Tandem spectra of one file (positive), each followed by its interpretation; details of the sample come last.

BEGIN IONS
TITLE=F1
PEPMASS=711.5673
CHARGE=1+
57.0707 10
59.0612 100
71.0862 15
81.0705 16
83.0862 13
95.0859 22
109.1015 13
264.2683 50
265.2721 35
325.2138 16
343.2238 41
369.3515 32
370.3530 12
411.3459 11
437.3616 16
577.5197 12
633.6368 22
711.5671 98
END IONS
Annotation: Composition C47H76NaO3+; not identified further. This ion alone may not settle the call. RT = 1029 s

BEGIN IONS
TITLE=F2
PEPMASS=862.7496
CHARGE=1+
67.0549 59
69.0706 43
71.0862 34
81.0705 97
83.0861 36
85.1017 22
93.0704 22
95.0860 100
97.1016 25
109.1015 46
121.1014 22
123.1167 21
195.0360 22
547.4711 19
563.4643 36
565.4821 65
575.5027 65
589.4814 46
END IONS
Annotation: C53H100NO7+; most likely C53H96O7 as [M+NH4]+. No structure assigned. Likely class: Glycerolipids. Estimated probability 0.91. RT = 1028 s.
Peak assignments: 123.1167 C9H15+; 121.1014 C9H13+; 109.1015 C8H13+; 97.1016 C7H13+; 95.0860 C7H11+; 93.0704 C7H9+; 85.1017 C6H13+; 83.0861 C6H11+; 81.0705 C6H9+; 71.0862 C5H11+; 69.0706 C5H9+; 67.0549 C5H7+

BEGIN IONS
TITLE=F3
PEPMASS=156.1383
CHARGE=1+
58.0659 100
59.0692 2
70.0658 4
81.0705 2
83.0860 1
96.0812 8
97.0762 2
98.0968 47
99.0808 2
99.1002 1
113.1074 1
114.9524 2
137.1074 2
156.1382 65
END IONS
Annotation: [M+H]+ of C9H17NO; best candidate, uncertain: Triacetonamine, CC1(C)CC(=O)CC(C)(C)N1. Estimated probability 0.66. RT = 1032 s.
Candidates for C9H17NO [M+H]+, with the chance of each: Triacetonamine, CC1(C)CC(=O)CC(C)(C)N1 (66%); none of these (34%)
Peak assignments: 156.1382 C9H18NO+ (precursor); 98.0968 C6H12N+ (loss of C3H6O); 96.0812 C6H10N+ (loss of C3H8O); 70.0658 C4H8N+ (loss of C5H10O); 58.0659 C3H8N+ (loss of C6H10O)

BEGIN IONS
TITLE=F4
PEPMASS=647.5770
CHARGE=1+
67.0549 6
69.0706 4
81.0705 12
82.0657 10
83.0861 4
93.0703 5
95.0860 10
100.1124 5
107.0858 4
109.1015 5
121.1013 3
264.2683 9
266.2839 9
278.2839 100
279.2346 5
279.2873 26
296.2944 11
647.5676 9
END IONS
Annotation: Ion formula probably C45H75O2+. This ion alone may not settle the call. Much of the strong signal is not assigned to this ion. RT = 1032 s

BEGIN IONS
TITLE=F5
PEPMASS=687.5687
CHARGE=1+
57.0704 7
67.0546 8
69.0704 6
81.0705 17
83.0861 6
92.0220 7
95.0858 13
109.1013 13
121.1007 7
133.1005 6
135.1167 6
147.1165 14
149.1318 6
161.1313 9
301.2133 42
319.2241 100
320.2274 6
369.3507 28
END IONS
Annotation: Ion formula probably C45H76NaO3+. RT = 1031 s

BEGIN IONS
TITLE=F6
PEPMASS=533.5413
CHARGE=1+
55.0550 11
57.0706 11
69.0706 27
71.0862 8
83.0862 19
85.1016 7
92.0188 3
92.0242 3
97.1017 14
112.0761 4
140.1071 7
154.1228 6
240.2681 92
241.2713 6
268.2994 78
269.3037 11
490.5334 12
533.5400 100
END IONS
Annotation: Ion formula probably C35H69N2O+. RT = 1029 s

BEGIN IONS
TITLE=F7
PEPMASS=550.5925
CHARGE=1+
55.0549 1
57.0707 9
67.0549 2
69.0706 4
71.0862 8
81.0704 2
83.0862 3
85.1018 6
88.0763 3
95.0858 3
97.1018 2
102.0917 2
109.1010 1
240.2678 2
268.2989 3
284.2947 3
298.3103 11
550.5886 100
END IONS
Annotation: Small ions: 109.1010 C8H13+, 102.0917 C5H12NO+, 97.1018 C7H13+, 95.0858 C7H11+, 88.0763 C4H10NO+, 85.1018 C6H13+, 83.0862 C6H11+, 81.0704 C6H9+, 71.0862 C5H11+, 69.0706 C5H9+, 67.0549 C5H7+, 55.0549 C4H7+. RT = 1030 s

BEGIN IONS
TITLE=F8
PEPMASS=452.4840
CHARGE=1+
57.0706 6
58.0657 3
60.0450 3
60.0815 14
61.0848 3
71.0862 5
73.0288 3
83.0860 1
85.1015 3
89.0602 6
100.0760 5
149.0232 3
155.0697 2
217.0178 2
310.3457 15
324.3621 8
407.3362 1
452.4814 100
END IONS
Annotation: Ion formula probably C30H62NO+. RT = 1032 s

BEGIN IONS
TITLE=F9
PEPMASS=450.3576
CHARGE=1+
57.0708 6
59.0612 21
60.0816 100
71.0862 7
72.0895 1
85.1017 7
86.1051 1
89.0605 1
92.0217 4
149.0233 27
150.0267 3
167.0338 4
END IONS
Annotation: Small ions: 85.1017 C6H13+, 71.0862 C5H11+. RT = 1032 s

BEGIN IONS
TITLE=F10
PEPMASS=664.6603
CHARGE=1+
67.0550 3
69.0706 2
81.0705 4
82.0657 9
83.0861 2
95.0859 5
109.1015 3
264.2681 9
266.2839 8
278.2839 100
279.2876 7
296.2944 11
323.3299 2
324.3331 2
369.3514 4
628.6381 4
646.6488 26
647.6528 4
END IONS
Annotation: Composition C43H86NO3+; not identified further. RT = 1031 s

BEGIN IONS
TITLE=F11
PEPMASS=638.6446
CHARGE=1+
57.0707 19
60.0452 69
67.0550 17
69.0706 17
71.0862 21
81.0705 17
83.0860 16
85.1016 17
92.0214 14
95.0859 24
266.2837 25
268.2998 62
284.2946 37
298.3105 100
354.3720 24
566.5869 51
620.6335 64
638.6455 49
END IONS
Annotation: Tentatively the lipid Cer 41:0;O2 (C41H83NO3, [M+H]+). Estimated probability 0.61. RT = 1027 s.
Peak assignments: 638.6455 C41H84NO3+ (precursor); 566.5869 C37H76NO2+ (loss of C4H8O); 298.3105 C19H40NO+; 268.2998 C18H38N+; 95.0859 C7H11+; 85.1016 C6H13+; 83.0860 C6H11+; 81.0705 C6H9+; 71.0862 C5H11+; 69.0706 C5H9+; 67.0550 C5H7+; 60.0452 C2H6NO+; 57.0707 C4H9+

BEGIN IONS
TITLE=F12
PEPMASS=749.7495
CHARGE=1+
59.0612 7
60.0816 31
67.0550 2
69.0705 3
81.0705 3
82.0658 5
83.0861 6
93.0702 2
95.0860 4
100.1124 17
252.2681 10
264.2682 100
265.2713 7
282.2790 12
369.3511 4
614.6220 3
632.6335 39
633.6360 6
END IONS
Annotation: Ion formula probably C48H97N2O3+. RT = 1027 s

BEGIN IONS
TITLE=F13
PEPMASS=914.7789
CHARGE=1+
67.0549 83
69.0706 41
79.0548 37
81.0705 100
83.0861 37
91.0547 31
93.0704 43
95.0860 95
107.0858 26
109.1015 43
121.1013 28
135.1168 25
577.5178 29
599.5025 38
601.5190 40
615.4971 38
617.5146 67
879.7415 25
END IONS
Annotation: C57H104NO7+; most likely C57H100O7 as [M+NH4]+. No structure assigned. Estimated probability 0.79. RT = 1033 s.
Peak assignments: 617.5146 C39H69O5+; 601.5190 C39H69O4+; 135.1168 C10H15+; 121.1013 C9H13+; 109.1015 C8H13+; 107.0858 C8H11+; 95.0860 C7H11+; 93.0704 C7H9+; 91.0547 C7H7+; 83.0861 C6H11+; 81.0705 C6H9+; 79.0548 C6H7+; 69.0706 C5H9+; 67.0549 C5H7+

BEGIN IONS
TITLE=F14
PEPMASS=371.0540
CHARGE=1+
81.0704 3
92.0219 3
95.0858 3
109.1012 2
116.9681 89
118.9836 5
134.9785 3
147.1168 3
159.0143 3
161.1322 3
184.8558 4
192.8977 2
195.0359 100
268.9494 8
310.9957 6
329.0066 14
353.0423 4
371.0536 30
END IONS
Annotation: Likely metal adduct ion. Estimated probability 0.78. RT = 1030 s

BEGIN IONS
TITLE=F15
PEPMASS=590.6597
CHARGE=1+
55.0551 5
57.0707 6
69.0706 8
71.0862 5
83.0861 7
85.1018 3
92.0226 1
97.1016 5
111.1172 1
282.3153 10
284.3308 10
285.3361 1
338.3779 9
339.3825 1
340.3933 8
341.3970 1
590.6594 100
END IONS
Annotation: C41H84N+; most likely C41H84N as [M]+. No structure assigned. Likely class: Organonitrogen compounds. Estimated probability 0.73. RT = 1029 s.
Candidates for C41H84N [M]+, with the chance of each: [(Z)-docos-13-enyl]-heptadecyl-dimethylazanium, CCCCCCCCC=CCCCCCCCCCCCC[N+](C)(C)CCCCCCCCCCCCCCCCC (21%); none of these (79%)
Peak assignments: 590.6594 C41H84N+ (precursor); 111.1172 C8H15+; 97.1016 C7H13+; 85.1018 C6H13+; 83.0861 C6H11+; 71.0862 C5H11+; 69.0706 C5H9+; 57.0707 C4H9+; 55.0551 C4H7+

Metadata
Species: Homo sapiens
Instrument: Q-Exactive MS
Study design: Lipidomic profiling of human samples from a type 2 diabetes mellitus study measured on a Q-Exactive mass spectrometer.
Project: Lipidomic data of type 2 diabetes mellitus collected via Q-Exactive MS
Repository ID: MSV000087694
